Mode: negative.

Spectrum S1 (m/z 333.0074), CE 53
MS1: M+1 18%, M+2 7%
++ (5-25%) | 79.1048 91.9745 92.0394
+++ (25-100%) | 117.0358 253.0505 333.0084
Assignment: C15H9O7S-; most likely C15H10O7S as [M-H]-. No structure assigned. This scan alone may not settle the call. Confidence 0.92. RT = 3.4 min.
Fragment ions: 117.0358: C8H5O- | 253.0505: C15H9O4- (SO3 lost) | 333.0084: C15H9O7S- (precursor)
Candidates for C15H10O7S [M-H]-, with the chance of each: Daidzein 4'-sulfate, O=c1c(-c2ccc(OS(=O)(=O)O)cc2)coc2cc(O)ccc12 (0.06) | O=c1cc(-c2cccc(OS(=O)(=O)O)c2)oc2cc(O)ccc12 (0.06) | O=c1cc(-c2ccc(O)cc2)oc2ccc(OS(=O)(=O)O)cc12 (in silico) (0.03) | O=c1cc(-c2ccc(O)cc2)oc2cc(OS(=O)(=O)O)ccc12 (in silico) (0.03) | something else (0.82)

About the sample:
Organism: Rattus norvegicus
Mass spectrometer: Thermo Q Exactive Orbitrap
Study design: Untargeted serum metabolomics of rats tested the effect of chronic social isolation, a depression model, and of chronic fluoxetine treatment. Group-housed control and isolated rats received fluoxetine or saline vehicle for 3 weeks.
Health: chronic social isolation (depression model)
Material: serum
Time: 3 weeks treatment
Treatment: vehicle (saline)
This injection: group: Chronic social isolation
Title: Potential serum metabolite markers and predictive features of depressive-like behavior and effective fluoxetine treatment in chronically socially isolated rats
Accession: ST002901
